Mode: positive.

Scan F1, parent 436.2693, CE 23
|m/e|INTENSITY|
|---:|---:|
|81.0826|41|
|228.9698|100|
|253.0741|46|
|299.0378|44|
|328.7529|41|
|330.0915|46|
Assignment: Best ion formula, uncertain: C24H38NO6+. A better scan would help confirm this. Much of the strong signal is not assigned to this ion. Retention 907 s.

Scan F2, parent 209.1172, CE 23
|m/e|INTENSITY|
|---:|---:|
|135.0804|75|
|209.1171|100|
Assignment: Ion C12H17O3+, likely [M+H]+ of C12H16O3; structure open. Retention 912 s.

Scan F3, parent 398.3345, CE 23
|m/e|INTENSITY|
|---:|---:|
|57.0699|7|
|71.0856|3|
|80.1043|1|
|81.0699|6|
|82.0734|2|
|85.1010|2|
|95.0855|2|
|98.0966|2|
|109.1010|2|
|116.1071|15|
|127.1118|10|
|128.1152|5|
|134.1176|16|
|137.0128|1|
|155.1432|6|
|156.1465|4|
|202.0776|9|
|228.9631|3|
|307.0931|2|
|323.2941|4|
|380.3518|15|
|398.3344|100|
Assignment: Composition C24H45O4+; not identified further. The selected precursor is its M+1 isotope peak. Retention 906 s.

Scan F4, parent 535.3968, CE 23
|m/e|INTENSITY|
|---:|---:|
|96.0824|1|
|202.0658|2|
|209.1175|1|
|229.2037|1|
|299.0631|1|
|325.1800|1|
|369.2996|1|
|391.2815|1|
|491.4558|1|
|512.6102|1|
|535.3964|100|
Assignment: Best ion formula, uncertain: C30H56NaO6+. Another ion of the same compound would help confirm this. Retention 908 s.

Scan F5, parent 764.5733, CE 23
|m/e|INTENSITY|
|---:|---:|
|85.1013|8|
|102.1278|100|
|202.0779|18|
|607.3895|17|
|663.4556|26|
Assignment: No confident formula. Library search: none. Retention 907 s.

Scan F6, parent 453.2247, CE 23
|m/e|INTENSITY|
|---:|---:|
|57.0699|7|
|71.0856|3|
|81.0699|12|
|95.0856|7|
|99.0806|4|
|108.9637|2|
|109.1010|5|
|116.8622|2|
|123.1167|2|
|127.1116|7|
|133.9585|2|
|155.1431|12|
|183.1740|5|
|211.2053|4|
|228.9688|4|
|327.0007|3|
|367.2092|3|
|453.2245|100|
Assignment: Candidate ion formulas, none certain: C20H38O9P+, score 0.64; C25H34NaO6+, score 0.25. If right, neutral C20H37O9P, [M+H]+. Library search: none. The spectrum may be mixed. Retention 912 s.

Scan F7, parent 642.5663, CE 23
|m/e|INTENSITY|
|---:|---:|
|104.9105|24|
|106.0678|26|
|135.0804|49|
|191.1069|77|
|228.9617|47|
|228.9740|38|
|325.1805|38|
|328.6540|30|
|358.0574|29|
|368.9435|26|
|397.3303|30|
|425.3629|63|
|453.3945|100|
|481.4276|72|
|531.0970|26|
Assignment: Composition C38H76NO6+; not identified further. A better scan would help confirm this. Retention 911 s.

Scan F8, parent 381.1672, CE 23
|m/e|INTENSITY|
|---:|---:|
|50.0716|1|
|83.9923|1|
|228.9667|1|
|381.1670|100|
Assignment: Best ion formula, uncertain: C21H26NaO5+. Another ion of the same compound would help confirm this. Retention 910 s.

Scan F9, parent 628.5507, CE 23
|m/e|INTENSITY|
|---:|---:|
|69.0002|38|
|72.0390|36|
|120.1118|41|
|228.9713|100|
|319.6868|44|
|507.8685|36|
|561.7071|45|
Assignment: Likely inorganic or metal-containing ion. Retention 909 s.

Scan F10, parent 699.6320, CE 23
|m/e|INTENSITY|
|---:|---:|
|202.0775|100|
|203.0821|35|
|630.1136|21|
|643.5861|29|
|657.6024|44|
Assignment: Composition C42H84NO6+; not identified further. The selected precursor is its M+1 isotope peak. Retention 905 s.

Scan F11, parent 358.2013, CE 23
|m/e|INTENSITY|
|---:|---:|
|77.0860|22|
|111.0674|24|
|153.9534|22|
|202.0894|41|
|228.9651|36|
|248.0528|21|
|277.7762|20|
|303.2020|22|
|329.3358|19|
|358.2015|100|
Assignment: Best ion formula, uncertain: C21H28NO4+. A better scan would help confirm this. Retention 912 s.

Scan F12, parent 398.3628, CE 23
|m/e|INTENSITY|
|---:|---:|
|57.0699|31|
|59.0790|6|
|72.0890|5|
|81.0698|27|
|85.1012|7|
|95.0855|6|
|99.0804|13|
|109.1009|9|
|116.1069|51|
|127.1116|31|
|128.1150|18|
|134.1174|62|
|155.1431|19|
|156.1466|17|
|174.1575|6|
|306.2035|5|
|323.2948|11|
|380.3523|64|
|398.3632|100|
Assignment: Losses from the precursor: H2O to 380.3523. Peaks explained: 380.3523 C24H46NO2+, 134.1174 C6H16NO2+, 116.1069 C6H14NO+. A weak lead: FA 18:1 amide of diisopropanolamine, C24H47NO3, [M+H]+. The spectrum may be mixed. Retention 908 s.

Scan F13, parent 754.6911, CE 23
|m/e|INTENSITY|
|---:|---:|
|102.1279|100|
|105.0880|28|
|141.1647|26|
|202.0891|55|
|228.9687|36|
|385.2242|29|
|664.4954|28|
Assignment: Best ion formula, uncertain: C46H92NO6+. Retention 911 s.

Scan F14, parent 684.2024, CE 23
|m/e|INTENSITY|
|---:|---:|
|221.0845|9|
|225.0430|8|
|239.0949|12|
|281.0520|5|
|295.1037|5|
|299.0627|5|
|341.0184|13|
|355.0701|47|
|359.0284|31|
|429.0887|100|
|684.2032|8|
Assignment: Likely siloxane background ion. Retention 906 s.

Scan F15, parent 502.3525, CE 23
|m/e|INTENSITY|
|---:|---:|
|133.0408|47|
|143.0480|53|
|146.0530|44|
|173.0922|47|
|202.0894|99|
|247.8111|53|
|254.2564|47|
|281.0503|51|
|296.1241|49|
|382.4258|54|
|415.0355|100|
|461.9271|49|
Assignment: Likely siloxane background ion. A better scan would help confirm this. Retention 910 s.

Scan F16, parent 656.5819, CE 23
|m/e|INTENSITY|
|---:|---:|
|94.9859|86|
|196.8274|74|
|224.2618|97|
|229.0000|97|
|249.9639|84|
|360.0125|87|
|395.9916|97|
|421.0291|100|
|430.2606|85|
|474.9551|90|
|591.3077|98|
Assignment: Best ion formula, uncertain: C39H78NO6+. A better scan would help confirm this. Much of the strong signal is not assigned to this ion. Retention 908 s.

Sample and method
Source: Homo sapiens
Instrument: Thermo Orbitrap Exploris 240
Time: 24 hours post infection
Treatment: HCMV infection (TB40/E-GFP)
Material: cultured fibroblast cells
Strain: HFF-hTERT fibroblasts
Sample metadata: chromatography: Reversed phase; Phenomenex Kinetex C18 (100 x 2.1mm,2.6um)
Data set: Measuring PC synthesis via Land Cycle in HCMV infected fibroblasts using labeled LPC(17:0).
